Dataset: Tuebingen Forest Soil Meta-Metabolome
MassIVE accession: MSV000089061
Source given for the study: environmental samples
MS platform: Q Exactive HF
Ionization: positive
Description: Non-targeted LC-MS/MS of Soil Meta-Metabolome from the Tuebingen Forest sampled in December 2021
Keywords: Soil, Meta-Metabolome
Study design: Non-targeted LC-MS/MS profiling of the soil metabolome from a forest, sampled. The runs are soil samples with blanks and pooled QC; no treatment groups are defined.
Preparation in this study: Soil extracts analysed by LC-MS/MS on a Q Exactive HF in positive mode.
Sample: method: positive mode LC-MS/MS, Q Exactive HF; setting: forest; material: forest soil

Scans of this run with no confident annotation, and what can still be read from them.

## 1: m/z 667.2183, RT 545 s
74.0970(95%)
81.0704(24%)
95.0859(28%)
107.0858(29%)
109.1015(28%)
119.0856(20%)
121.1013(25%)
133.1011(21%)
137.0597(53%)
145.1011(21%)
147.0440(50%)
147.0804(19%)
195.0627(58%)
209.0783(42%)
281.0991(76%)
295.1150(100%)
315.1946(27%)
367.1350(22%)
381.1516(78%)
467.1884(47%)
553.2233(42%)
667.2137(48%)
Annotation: Low-mass fragments fit 119.0856 C9H11+, 109.1015 C8H13+, 107.0858 C8H11+, 95.0859 C7H11+, 81.0704 C6H9+.

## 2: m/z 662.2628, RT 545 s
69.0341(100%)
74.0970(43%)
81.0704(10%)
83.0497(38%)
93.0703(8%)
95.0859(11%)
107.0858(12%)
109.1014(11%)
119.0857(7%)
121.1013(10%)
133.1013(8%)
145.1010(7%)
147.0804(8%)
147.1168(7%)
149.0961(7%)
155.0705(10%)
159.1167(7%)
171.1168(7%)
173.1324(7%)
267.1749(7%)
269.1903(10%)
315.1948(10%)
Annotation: Low-mass fragments fit 155.0705 C8H11O3+, 119.0857 C9H11+, 109.1014 C8H13+, 107.0858 C8H11+, 95.0859 C7H11+, 93.0703 C7H9+, 83.0497 C5H7O+, 81.0704 C6H9+.

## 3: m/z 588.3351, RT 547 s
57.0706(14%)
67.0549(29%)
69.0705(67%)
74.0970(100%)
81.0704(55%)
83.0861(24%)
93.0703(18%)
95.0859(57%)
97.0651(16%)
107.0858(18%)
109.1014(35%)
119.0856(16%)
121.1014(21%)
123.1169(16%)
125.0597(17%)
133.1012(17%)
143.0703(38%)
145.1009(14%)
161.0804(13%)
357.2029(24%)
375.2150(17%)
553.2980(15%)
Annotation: Neutral losses: H2O + NH3 to 553.2980. Low-mass fragments fit 143.0703 C7H11O3+, 125.0597 C7H9O2+, 123.1169 C9H15+, 119.0856 C9H11+, 109.1014 C8H13+, 107.0858 C8H11+, 97.0651 C6H9O+, 95.0859 C7H11+, 93.0703 C7H9+, 83.0861 C6H11+, 81.0704 C6H9+, 74.0970 C4H12N+.

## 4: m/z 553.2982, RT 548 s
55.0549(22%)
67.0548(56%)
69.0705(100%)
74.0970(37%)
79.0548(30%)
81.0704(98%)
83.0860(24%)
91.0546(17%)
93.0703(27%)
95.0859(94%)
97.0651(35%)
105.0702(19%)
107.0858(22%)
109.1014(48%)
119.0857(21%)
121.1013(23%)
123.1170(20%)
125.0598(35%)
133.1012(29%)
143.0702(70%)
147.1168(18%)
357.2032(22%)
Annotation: Low-mass fragments fit 143.0702 C7H11O3+, 125.0598 C7H9O2+, 123.1170 C9H15+, 119.0857 C9H11+, 109.1014 C8H13+, 107.0858 C8H11+, 105.0702 C8H9+, 97.0651 C6H9O+, 95.0859 C7H11+, 93.0703 C7H9+, 91.0546 C7H7+, 83.0860 C6H11+, 81.0704 C6H9+, 79.0548 C6H7+.

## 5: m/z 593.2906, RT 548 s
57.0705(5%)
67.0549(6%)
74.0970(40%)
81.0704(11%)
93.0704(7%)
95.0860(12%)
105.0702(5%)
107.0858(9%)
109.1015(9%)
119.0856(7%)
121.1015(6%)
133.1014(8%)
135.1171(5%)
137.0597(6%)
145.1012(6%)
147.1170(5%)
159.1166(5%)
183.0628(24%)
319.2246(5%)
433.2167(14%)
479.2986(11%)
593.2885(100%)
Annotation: Low-mass fragments fit 119.0856 C9H11+, 109.1015 C8H13+, 107.0858 C8H11+, 105.0702 C8H9+, 95.0860 C7H11+, 93.0704 C7H9+.

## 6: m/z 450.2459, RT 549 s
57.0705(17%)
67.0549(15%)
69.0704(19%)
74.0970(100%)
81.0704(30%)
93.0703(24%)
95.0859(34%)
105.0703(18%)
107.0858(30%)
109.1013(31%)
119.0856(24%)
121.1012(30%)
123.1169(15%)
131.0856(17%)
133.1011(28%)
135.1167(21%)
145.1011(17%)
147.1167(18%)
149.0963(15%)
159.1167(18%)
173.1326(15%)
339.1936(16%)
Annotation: Candidate ion formulas, none certain: C22H37NNaO7+ (score 0.17, explains 91%). Low-mass fragments fit 123.1169 C9H15+, 119.0856 C9H11+, 109.1013 C8H13+, 107.0858 C8H11+, 105.0703 C8H9+, 95.0859 C7H11+, 93.0703 C7H9+, 81.0704 C6H9+, 74.0970 C4H12N+.

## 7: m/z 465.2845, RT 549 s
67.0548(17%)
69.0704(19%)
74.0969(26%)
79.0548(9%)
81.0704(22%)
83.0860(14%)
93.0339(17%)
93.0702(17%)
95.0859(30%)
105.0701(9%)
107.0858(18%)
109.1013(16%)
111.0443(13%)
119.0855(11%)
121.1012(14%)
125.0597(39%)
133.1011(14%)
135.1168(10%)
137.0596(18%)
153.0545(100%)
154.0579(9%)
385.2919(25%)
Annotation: Low-mass fragments fit 153.0545 C8H9O3+, 125.0597 C7H9O2+, 119.0855 C9H11+, 111.0443 C6H7O2+, 109.1013 C8H13+, 107.0858 C8H11+, 105.0701 C8H9+, 95.0859 C7H11+, 93.0702 C7H9+, 93.0339 C6H5O+, 83.0860 C6H11+, 81.0704 C6H9+, 79.0548 C6H7+, 74.0969 C4H12N+.

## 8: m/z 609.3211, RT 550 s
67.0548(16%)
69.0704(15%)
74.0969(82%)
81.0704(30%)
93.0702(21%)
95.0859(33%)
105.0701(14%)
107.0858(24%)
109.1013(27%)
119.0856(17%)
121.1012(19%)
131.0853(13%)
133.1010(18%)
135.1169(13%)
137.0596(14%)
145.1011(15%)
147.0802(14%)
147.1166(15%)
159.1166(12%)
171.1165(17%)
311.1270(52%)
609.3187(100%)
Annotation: Low-mass fragments fit 119.0856 C9H11+, 109.1013 C8H13+, 107.0858 C8H11+, 105.0701 C8H9+, 95.0859 C7H11+, 93.0702 C7H9+, 81.0704 C6H9+, 74.0969 C4H12N+.

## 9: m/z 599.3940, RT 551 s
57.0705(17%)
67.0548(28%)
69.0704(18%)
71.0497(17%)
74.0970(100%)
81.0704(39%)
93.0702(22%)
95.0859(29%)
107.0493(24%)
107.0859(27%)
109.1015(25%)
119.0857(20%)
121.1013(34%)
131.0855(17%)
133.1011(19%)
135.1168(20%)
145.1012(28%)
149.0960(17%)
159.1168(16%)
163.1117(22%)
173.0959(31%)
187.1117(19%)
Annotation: Tentative composition C36H55O7+. Another ion of the same compound would help confirm this. (p = 0.75).
Peak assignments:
57.0705 C4H9+
67.0548 C5H7+
69.0704 C5H9+
71.0497 C4H7O+
81.0704 C6H9+
93.0702 C7H9+
95.0859 C7H11+
107.0493 C7H7O+
107.0859 C8H11+
109.1015 C8H13+
119.0857 C9H11+
163.1117 C11H15O+
173.0959 C12H13O+
187.1117 C13H15O+

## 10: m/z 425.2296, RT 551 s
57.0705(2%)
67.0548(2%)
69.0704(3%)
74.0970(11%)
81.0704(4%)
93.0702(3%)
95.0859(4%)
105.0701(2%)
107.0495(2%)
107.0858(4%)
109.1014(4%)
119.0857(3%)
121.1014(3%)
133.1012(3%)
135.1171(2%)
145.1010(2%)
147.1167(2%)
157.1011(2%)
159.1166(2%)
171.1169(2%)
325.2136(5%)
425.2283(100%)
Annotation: Ion C24H34NaO5+, likely [M+Na]+ of C24H34O5; structure open. (p = 0.78).
Peak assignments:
57.0705 C4H9+
67.0548 C5H7+
69.0704 C5H9+
81.0704 C6H9+
93.0702 C7H9+
95.0859 C7H11+
105.0701 C8H9+
107.0495 C7H7O+
107.0858 C8H11+
109.1014 C8H13+
119.0857 C9H11+
325.2136 C20H30NaO2+
425.2283 C24H34NaO5+ precursor

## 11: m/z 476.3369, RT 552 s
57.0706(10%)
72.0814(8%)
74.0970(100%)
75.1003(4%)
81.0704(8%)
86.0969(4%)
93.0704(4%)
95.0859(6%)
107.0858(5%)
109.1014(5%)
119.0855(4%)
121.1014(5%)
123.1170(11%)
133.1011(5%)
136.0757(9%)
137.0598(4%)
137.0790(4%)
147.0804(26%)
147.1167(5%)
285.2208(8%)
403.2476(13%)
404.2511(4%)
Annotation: Tentative composition C28H46NO5+. (p = 0.65).
Peak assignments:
57.0706 C4H9+
72.0814 C4H10N+
74.0970 C4H12N+
81.0704 C6H9+
93.0704 C7H9+
95.0859 C7H11+
107.0858 C8H11+
109.1014 C8H13+
119.0855 C9H11+
123.1170 C9H15+
136.0757 C8H10NO+
137.0598 C8H9O2+
285.2208 C20H29O+
403.2476 C24H35O5+ loss of C4H11N

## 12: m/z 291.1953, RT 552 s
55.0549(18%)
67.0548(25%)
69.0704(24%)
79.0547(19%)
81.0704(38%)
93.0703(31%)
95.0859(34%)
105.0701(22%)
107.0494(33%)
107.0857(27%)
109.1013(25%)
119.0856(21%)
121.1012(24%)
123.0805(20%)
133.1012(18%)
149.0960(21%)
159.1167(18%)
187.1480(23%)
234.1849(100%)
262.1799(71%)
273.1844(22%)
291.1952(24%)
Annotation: Composition C18H27O3+; not identified further. (p = 0.99).
Peak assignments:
55.0549 C4H7+
67.0548 C5H7+
69.0704 C5H9+
79.0547 C6H7+
81.0704 C6H9+
93.0703 C7H9+
95.0859 C7H11+
105.0701 C8H9+
107.0494 C7H7O+
107.0857 C8H11+
109.1013 C8H13+
119.0856 C9H11+
123.0805 C8H11O+
187.1480 C14H19+
273.1844 C18H25O2+ loss of H2O
291.1952 C18H27O3+ precursor

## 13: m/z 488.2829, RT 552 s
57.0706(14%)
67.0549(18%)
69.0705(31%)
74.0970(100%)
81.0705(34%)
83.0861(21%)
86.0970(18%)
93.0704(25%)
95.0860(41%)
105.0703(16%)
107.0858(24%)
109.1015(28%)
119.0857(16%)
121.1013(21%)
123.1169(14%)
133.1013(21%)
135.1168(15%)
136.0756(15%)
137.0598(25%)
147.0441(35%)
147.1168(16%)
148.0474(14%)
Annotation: Low-mass fragments fit 137.0598 C8H9O2+, 136.0756 C8H10NO+, 123.1169 C9H15+, 119.0857 C9H11+, 109.1015 C8H13+, 107.0858 C8H11+, 105.0703 C8H9+, 95.0860 C7H11+, 93.0704 C7H9+, 86.0970 C5H12N+, 83.0861 C6H11+.

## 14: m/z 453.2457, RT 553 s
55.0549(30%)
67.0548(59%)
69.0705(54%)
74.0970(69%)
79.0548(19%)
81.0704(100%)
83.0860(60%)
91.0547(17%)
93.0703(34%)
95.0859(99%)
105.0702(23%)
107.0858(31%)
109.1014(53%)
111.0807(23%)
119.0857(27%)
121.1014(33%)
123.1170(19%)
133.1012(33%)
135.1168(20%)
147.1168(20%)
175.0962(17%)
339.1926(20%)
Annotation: Low-mass fragments fit 123.1170 C9H15+, 119.0857 C9H11+, 111.0807 C7H11O+, 109.1014 C8H13+, 107.0858 C8H11+, 105.0702 C8H9+, 95.0859 C7H11+, 93.0703 C7H9+, 91.0547 C7H7+, 83.0860 C6H11+, 81.0704 C6H9+.

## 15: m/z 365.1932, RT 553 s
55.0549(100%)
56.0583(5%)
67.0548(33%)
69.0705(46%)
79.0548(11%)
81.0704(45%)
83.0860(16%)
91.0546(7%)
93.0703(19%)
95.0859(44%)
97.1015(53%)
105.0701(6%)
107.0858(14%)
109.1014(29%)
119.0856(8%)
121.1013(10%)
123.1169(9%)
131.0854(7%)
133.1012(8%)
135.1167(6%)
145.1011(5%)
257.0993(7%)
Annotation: Tentative composition C18H30NaO6+. The call may need more than this one scan. (p = 0.75).
Peak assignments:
55.0549 C4H7+
67.0548 C5H7+
69.0705 C5H9+
79.0548 C6H7+
81.0704 C6H9+
83.0860 C6H11+
91.0546 C7H7+
93.0703 C7H9+
95.0859 C7H11+
97.1015 C7H13+
105.0701 C8H9+
107.0858 C8H11+
109.1014 C8H13+
119.0856 C9H11+
123.1169 C9H15+
257.0993 C10H18NaO6+
